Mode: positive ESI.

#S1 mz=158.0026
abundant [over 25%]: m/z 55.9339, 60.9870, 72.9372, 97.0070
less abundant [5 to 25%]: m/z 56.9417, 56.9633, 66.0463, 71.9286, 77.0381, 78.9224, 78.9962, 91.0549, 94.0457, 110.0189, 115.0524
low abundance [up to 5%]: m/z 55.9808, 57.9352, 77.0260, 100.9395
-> Likely inorganic or metal-containing ion. Confidence 0.80. RT = 467 s

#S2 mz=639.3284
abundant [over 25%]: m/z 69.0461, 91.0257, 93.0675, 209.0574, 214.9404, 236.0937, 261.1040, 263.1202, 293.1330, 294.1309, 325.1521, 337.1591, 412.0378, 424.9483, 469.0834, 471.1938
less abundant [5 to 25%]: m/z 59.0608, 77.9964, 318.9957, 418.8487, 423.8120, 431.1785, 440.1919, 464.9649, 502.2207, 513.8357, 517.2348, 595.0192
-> Fragments with one fitting formula: 59.0608 C2H7N2+. RT = 461 s

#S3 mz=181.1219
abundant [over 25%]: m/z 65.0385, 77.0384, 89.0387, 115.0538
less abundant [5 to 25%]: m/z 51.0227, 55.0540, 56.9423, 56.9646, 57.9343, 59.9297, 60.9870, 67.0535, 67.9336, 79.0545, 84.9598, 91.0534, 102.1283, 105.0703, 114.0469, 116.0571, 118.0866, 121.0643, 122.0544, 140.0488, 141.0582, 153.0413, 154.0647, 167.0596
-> Ion C11H17O2+, likely [M+H]+ of C11H16O2; structure open. Confidence 0.78. RT = 445 s.
Peaks:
  51.0227: C4H3+
  55.0540: C4H7+
  65.0385: C5H5+
  67.0535: C5H7+
  77.0384: C6H5+
  79.0545: C6H7+
  89.0387: C7H5+ (C4H12O2 lost)
  91.0534: C7H7+ (C4H10O2 lost)
  105.0703: C8H9+ (C3H8O2 lost)
  115.0538: C9H7+ (C2H10O2 lost)
  121.0643: C8H9O+ (C3H8O lost)
Structure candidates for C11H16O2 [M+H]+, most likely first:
  Dihydroactinidiolide, CC1(C)CCCC2(C)OC(=O)C=C12 8%
  4-(4-methylpent-3-enyl)-2,3-dihydropyran-6-one, CC(C)=CCCC1=CC(=O)OCC1 5%
  other 87%

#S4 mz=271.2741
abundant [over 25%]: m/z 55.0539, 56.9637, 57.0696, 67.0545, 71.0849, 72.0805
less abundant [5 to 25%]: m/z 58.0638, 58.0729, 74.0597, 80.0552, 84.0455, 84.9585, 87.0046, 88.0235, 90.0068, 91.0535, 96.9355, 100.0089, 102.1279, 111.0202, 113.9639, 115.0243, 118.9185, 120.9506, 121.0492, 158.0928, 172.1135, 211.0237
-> Ion C16H35N2O+, likely [M+H]+ of C16H34N2O; structure open. Confidence 0.80. RT = 469 s.
Peaks:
  55.0539: C4H7+
  57.0696: C4H9+
  67.0545: C5H7+
  71.0849: C5H11+
  72.0805: C4H10N+
  74.0597: C3H8NO+
  91.0535: C7H7+
  102.1279: C6H16N+

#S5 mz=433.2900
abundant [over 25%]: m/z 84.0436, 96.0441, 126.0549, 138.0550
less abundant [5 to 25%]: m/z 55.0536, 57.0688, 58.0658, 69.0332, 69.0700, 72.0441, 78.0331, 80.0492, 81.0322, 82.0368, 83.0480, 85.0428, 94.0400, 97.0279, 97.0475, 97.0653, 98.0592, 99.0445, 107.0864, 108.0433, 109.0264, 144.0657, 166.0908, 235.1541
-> Fragments with one fitting formula: 144.0657 C6H10NO3+, 138.0550 C7H8NO2+, 126.0549 C6H8NO2+, 99.0445 C5H7O2+, 97.0653 C6H9O+, 96.0441 C5H6NO+, 94.0400 C4H4N3+, 84.0436 C4H6NO+, 80.0492 C5H6N+, 78.0331 C5H4N+, 72.0441 C3H6NO+, 69.0700 C5H9+, 55.0536 C4H7+. Often a marker: 84.0436 (glutamate or glutamine fragment); isomers are possible. RT = 455 s

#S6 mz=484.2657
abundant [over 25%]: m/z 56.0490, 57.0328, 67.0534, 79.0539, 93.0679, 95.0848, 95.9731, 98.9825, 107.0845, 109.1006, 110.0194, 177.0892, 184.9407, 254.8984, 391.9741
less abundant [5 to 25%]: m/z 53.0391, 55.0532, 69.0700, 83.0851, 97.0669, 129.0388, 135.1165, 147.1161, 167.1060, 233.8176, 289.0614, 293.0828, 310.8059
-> Fragments with one fitting formula: 147.1161 C11H15+, 135.1165 C10H15+, 109.1006 C8H13+, 95.0848 C7H11+, 83.0851 C6H11+, 79.0539 C6H7+, 69.0700 C5H9+, 67.0534 C5H7+, 57.0328 C3H5O+, 56.0490 C3H6N+, 53.0391 C4H5+. RT = 473 s

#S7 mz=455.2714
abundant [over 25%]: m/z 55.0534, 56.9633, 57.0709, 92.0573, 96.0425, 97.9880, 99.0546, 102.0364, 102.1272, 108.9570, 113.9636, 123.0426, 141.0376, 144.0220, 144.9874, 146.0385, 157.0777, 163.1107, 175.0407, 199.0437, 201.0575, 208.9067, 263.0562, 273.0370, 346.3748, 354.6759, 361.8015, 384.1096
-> Fragments with one fitting formula: 102.1272 C6H16N+, 99.0546 C4H7N2O+, 55.0534 C4H7+. RT = 454 s

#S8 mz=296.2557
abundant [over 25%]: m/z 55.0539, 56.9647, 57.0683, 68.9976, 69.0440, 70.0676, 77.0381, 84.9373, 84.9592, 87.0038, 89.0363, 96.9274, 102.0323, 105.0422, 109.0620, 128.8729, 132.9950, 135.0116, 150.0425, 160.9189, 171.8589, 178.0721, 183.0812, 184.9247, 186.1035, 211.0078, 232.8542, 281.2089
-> Composition C16H35NNaO2+; not identified further. This ion alone may not settle the call. Much of the strong signal is not assigned to this ion. RT = 476 s

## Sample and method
Listed for the study as a whole: bacterial community associated with wheatgrass, Agropyron cristatum
Instrument: Agilent iFunnel 6550 Q-ToF LC/MS System
Preparation in this study: Agilent Eclipse C18 column (1.8 um, 2.1x50 mm), water/acetonitrile gradient with 0.1% formic acid, 2-98% in 18 min, 0.4 mL/min; Agilent 6550 Q-ToF, positive mode MS/MS.
Study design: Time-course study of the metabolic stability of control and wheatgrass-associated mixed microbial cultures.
Run details: material: mixed microbial culture
Data set: Metabolic output from Wheatgrass Mixed Microbial Culture
MassIVE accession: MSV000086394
